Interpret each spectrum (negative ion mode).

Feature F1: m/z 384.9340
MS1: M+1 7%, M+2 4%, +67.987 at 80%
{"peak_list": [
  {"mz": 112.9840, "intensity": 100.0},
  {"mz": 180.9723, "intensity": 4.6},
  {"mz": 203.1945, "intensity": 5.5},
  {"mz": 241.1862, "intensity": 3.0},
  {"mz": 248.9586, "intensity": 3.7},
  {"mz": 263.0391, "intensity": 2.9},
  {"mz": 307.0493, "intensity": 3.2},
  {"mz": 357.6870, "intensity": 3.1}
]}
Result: Reads as salt cluster ion (C6O6F9Na2-). RT 479 s. Energy setting: 30.

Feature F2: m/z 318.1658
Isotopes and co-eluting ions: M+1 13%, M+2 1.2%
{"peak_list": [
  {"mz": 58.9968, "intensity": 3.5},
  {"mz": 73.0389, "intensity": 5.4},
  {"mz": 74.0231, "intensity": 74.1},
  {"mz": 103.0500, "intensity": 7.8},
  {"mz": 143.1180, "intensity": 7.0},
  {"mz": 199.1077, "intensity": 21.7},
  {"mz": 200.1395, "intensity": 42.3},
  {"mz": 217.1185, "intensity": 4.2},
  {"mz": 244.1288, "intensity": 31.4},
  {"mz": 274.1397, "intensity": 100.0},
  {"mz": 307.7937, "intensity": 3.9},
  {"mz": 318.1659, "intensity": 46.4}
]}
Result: Composition C13H24N3O6-; not identified further. RT 482 s. Energy setting: 30.
Peak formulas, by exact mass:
  318.1659 = precursor
  244.1288 = C10H18N3O4-
  217.1185 = C9H17N2O4-
  199.1077 = C9H15N2O3-
  143.1180 = C7H15N2O-
  103.0500 = C3H7N2O2-
  74.0231 = C2H4NO2-
  73.0389 = C2H5N2O-

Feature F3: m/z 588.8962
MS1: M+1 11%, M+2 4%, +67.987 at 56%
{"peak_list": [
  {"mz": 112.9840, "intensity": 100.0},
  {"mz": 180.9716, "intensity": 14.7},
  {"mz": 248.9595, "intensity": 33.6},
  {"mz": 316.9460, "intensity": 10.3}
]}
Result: Likely inorganic or metal-containing ion. RT 475 s. Energy setting: 30.

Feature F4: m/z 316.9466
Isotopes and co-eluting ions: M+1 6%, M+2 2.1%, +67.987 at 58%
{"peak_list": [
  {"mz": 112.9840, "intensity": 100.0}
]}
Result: Reads as salt cluster ion (C5H3O8F3Na3-). RT 479 s. Energy setting: 30.

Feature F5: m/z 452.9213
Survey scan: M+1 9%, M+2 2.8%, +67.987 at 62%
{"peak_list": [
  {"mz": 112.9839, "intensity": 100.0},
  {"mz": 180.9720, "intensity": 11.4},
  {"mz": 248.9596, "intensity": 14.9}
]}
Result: Likely inorganic or metal-containing ion. RT 474 s. Energy setting: 30.

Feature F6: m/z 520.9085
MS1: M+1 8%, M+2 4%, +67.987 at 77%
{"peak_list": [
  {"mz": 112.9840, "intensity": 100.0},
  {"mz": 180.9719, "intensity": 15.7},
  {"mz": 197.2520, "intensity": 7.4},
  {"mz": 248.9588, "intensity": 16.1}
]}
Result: Likely inorganic or metal-containing ion. RT 474 s. Energy setting: 30.

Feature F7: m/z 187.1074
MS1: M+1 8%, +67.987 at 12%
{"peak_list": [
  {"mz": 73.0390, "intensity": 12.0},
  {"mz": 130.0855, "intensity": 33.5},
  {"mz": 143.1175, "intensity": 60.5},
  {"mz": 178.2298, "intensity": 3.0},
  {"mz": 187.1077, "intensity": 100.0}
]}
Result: Tentatively Gly-Leu, CC(C)CC(NC(=O)CN)C(=O)O or a related isomer (C8H16N2O3, [M-H]-). Class: Carboxylic acids and derivatives. RT 476 s. Energy setting: 30.
Possible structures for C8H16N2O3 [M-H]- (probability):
  0.59 Gly-Leu, CC(C)CC(NC(=O)CN)C(=O)O
  0.09 Gly-Ile, CCC(C)C(NC(=O)CN)C(=O)O
  0.32 not listed
Peak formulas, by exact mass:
  187.1077 = precursor
  143.1175 = C7H15N2O-
  130.0855 = C6H12NO2-
  73.0390 = C2H5N2O-

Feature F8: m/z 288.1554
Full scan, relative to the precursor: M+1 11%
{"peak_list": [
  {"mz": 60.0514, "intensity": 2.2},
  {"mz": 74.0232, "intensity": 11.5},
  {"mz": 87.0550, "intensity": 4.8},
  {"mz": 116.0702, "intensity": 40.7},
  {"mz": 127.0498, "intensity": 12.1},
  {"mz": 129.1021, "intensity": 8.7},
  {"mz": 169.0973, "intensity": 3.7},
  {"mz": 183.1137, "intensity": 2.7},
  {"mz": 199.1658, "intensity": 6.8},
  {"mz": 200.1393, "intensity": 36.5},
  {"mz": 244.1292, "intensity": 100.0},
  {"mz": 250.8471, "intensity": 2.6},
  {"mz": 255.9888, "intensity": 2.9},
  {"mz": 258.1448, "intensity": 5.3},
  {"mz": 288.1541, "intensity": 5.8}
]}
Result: Likely formula C12H23N3O5 ([M-H]-, ion C12H22N3O5-). RT 481 s. Energy setting: 30.
Possible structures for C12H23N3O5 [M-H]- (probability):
  0.30 Ala-Thr-Val, CC(N)C(=O)NC(C(=O)NC(C(=O)O)C(C)C)C(C)O
  0.05 Thr-Ala-Val, CC(NC(=O)C(N)C(C)O)C(=O)NC(C(=O)O)C(C)C
  0.65 not listed
Peak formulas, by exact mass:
  288.1541 = precursor
  258.1448 = C11H20N3O4-
  200.1393 = C9H18N3O2-
  129.1021 = C6H13N2O-
  127.0498 = C5H7N2O2-
  116.0702 = C5H10NO2-
  87.0550 = C3H7N2O-
  74.0232 = C2H4NO2-

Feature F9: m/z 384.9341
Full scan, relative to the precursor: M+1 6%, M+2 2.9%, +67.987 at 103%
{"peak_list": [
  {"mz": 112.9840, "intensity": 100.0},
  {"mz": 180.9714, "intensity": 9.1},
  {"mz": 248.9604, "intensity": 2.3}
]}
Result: Reads as salt cluster ion (C6O6F9Na2-). RT 476 s. Energy setting: 30.

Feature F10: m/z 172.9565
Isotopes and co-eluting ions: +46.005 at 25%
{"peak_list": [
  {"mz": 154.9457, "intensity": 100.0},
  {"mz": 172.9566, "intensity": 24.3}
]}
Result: Likely inorganic or metal-containing ion. A better scan would help confirm this. RT 480 s. Energy setting: 30.

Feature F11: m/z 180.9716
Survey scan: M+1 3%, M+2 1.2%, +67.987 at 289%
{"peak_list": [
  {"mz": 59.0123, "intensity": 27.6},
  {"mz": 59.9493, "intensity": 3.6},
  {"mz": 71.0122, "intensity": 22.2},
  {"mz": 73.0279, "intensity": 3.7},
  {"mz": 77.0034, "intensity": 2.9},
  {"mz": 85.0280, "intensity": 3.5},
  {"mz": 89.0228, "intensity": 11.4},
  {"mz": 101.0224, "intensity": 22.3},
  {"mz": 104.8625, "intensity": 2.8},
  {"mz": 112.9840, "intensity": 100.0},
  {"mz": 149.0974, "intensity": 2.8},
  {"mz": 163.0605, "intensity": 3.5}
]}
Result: Formula: undetermined. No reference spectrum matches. RT 477 s. Energy setting: 30.

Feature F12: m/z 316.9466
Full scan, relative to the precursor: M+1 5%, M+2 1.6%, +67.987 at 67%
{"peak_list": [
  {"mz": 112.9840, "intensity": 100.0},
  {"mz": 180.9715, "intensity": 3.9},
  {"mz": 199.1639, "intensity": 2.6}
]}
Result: Reads as salt cluster ion (C5H5O10Na4-). RT 476 s. Energy setting: 30.

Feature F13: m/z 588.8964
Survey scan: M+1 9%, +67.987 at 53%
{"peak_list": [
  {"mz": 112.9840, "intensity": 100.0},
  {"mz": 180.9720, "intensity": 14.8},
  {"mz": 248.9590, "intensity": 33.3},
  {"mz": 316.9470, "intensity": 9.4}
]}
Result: Likely inorganic or metal-containing ion. RT 471 s. Energy setting: 30.

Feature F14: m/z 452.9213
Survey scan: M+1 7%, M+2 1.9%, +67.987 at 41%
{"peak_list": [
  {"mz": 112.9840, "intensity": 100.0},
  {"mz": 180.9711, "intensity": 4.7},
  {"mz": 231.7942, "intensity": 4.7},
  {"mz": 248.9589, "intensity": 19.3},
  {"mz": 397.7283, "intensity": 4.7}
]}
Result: Reads as salt cluster ion (C7H7O14Na6-). RT 480 s. Energy setting: 30.

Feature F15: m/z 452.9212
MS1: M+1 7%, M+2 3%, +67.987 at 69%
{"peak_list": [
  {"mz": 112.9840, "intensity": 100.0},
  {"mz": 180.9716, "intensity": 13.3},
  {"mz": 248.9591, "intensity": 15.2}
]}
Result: Likely inorganic or metal-containing ion. RT 477 s. Energy setting: 30.

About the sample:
Sample origin: Homo sapiens
Acquired on: Thermo Q Exactive Plus Orbitrap
Material: jejunum lumen supernatant
Time: time point 3
Method: HILIC, negative mode
Sample metadata: factor: Time point 3
Project: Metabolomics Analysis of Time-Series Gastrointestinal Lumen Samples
